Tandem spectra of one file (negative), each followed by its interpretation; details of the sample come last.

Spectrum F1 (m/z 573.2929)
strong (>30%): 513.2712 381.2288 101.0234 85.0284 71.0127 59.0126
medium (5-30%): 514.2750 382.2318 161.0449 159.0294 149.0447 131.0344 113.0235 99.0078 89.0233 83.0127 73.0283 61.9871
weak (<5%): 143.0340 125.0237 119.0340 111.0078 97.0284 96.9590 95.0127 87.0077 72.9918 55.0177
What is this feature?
Candidate ion formulas, none certain: C29H41N4O8- (score 0.12, explains 88%). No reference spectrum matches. Collision energy 27.5.

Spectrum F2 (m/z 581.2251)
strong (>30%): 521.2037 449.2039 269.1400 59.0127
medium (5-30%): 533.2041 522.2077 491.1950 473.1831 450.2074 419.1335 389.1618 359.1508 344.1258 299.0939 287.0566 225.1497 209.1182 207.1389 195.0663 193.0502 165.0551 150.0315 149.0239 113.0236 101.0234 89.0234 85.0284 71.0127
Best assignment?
Tentative composition C28H37O13-. (p = 0.53). Collision energy 27.5.
Fragment ions: 113.0236 C5H5O3- | 149.0239 C8H5O3- | 150.0315 C8H6O3-• | 165.0551 C9H9O3- | 193.0502 C10H9O4- | 195.0663 C10H11O4- | 207.1389 C13H19O2- | 209.1182 C12H17O3- | 225.1497 C13H21O3- | 269.1400 C14H21O5- | 287.0566 C15H11O6- | 299.0939 C17H15O5- | 359.1508 C20H23O6- | 389.1618 C21H25O7- | 449.2039 C20H33O11- | 473.1831 C25H29O9- | 521.2037 C26H33O11- (C2H4O2 lost) | 533.2041 C27H33O11- (CH4O2 lost)

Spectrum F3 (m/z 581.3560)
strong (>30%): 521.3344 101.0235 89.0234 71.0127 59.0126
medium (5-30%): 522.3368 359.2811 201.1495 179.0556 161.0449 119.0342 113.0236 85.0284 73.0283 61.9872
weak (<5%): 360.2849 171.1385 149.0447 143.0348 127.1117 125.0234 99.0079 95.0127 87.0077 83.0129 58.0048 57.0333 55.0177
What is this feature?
Mass differences fit C2H4O2 to 521.3344. Candidate ion formulas, none certain: C29H49N4O8- (score 0.13, explains 91%). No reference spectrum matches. Collision energy 27.5.

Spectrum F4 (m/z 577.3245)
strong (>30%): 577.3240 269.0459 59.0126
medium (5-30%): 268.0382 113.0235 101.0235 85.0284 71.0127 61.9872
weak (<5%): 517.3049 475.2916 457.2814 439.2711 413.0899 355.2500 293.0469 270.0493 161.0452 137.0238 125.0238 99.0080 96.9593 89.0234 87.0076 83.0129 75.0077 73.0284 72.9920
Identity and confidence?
Candidate ion formulas, none certain: C29H45N4O8- (score 0.11, explains 92%). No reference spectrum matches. Collision energy 27.5.

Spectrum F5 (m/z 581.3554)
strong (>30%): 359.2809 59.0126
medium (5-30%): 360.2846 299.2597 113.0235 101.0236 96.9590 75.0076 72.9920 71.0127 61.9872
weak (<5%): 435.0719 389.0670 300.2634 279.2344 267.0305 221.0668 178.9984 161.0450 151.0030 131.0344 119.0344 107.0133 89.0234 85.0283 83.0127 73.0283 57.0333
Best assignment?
Candidate ion formulas, none certain: C29H49N4O8- (score 0.14, explains 78%). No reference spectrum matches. Collision energy 27.5.

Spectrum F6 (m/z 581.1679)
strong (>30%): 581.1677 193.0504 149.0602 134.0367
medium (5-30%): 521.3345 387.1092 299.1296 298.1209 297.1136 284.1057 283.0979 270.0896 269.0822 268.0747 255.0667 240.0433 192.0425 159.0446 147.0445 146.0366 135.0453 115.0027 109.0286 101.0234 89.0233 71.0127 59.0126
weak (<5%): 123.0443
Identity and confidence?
Candidate ion formulas, none certain: C31H25N4O8- (score 0.10, explains 94%). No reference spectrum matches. Collision energy 27.5.

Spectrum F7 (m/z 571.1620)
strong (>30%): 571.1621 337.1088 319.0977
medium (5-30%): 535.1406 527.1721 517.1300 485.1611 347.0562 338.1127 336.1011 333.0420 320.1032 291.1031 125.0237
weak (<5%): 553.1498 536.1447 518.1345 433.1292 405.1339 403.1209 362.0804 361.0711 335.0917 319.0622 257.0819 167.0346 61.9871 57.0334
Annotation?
Mass differences fit 2 H2O to 535.1406, CO2 to 527.1721, 3 H2O to 517.1300, C3H2O3 to 485.1611. Formula: undetermined. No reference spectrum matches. Collision energy 27.5.

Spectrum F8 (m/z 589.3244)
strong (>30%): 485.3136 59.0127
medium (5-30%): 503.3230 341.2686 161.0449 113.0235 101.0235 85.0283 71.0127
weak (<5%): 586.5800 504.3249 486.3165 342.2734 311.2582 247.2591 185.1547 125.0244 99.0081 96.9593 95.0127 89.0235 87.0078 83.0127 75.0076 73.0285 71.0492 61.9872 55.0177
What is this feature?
Candidate ion formulas, none certain: C30H45N4O8- (score 0.09, explains 88%). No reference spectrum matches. Collision energy 27.5.

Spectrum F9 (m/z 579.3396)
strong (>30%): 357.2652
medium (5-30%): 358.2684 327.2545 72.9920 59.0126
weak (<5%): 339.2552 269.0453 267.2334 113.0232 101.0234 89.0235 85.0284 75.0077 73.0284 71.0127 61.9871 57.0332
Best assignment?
Candidate ion formulas, none certain: C29H47N4O8- (score 0.12, explains 87%). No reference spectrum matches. Collision energy 27.5.

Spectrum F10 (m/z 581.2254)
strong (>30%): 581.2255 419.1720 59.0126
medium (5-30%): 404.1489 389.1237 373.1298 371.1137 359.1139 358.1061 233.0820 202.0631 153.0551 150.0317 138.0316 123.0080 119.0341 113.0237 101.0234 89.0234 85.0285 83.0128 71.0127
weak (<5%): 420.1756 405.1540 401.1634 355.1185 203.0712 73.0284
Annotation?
Mass differences fit C6H10O5 to 419.1720. Candidate ion formulas, none certain: C29H33N4O9- (score 0.10, explains 100%). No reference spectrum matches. Collision energy 27.5.

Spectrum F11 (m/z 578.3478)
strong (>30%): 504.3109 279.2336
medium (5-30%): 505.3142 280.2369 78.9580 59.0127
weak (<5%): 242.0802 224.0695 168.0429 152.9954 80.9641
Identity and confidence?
A weak lead: LPC 18:2, C26H50NO7P, [M+CH3COO]-. (p = 0.50). Collision energy 27.5.
Fragment ions: 279.2336 C18H31O2- | 504.3109 C25H47NO7P- (C3H6O2 lost)

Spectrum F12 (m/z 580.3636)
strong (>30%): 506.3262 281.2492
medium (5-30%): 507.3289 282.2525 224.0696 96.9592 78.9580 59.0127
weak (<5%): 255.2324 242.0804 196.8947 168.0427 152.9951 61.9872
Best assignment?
A weak lead: LPC 18:1, C26H52NO7P, [M+CH3COO]-. (p = 0.58). Collision energy 27.5.
Fragment ions: 152.9951 C3H6O5P- | 224.0696 C7H15NO5P- | 281.2492 C18H33O2- | 506.3262 C25H49NO7P- (C3H6O2 lost)

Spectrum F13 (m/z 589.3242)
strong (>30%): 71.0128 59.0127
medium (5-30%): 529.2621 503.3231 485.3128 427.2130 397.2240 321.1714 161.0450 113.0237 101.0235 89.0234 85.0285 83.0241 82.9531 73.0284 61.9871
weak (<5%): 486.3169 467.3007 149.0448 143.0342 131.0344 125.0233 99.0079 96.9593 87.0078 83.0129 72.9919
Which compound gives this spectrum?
Candidate ion formulas, none certain: C30H45N4O8- (score 0.11, explains 80%). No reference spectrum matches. Collision energy 27.5.

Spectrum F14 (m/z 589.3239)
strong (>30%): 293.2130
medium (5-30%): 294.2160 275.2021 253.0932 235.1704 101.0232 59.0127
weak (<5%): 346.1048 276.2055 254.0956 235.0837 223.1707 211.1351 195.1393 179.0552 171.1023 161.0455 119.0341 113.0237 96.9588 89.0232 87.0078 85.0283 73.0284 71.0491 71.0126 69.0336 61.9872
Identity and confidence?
A weak lead: MGMG 19:3;O, C28H48O10, [M+HCOO]-. (p = 0.54). Collision energy 27.5.
Fragment ions: 235.1704 C15H23O2- | 253.0932 C9H17O8- | 275.2021 C18H27O2- | 293.2130 C18H29O3-

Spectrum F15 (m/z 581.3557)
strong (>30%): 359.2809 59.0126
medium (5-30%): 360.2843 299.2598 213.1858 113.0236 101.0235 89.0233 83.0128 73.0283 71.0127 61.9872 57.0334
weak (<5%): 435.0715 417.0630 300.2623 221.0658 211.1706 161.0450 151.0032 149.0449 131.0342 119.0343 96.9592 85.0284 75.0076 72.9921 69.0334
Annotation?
Candidate ion formulas, none certain: C29H49N4O8- (score 0.23, explains 85%). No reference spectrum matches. Collision energy 27.5.

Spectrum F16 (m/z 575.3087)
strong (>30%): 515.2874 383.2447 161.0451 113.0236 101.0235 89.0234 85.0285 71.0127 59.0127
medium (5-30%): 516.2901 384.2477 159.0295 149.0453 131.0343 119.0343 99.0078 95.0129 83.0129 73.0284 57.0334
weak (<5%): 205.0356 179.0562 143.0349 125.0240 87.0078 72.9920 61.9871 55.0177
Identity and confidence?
Mass differences fit C2H4O2 to 515.2874. Candidate ion formulas, none certain: C29H43N4O8- (score 0.09, explains 90%). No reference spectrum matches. Collision energy 27.5.

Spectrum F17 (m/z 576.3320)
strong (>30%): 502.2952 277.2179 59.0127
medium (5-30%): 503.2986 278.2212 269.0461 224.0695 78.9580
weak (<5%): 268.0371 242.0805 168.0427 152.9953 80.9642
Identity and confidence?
C28H51NO9P-; most likely C26H48NO7P as [M+CH3COO]-. No structure assigned. (p = 0.85). Collision energy 27.5.
Fragment ions: 168.0427 C4H11NO4P- | 224.0695 C7H15NO5P- | 269.0461 C15H9O5- | 277.2179 C18H29O2- | 502.2952 C25H45NO7P- (C3H6O2 lost)

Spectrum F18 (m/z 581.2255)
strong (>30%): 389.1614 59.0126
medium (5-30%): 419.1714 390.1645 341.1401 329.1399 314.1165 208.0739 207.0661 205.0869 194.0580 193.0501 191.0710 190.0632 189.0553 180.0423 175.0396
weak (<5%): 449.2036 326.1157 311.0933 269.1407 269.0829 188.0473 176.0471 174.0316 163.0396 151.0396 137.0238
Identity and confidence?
[M-H]- of C28H38O13; a weak lead is Tortoside B (Manglieside E), COc1cc(C2OCC(Cc3cc(OC)c(OC4OC(CO)C(O)C(O)C4O)c(OC)c3)C2CO)cc(OC)c1O or something close to it. (p = 0.51). Collision energy 27.5.
Fragment ions: 163.0396 C9H7O3- | 175.0396 C10H7O3- | 189.0553 C11H9O3- | 190.0632 C11H10O3-• | 191.0710 C11H11O3- | 193.0501 C10H9O4- | 205.0869 C12H13O3- | 207.0661 C11H11O4- | 208.0739 C11H12O4-• | 329.1399 C19H21O5- | 341.1401 C20H21O5- | 389.1614 C21H25O7- | 419.1714 C22H27O8-

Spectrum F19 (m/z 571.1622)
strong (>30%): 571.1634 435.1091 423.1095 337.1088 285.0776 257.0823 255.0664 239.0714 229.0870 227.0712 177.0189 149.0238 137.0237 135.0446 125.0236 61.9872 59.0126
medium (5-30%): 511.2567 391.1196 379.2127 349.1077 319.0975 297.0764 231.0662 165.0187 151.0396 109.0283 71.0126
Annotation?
Candidate ion formulas, none certain: C33H23N4O6- (score 0.33, explains 92%). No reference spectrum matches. Collision energy 27.5.

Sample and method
Study organism: Lespedeza thunbergii subsp. Formosa
MS platform: Q Exactive
Project: Reference metabolome of Lespedeza thunbergii subsp. Formosa, several tissues, redundant spectra removed
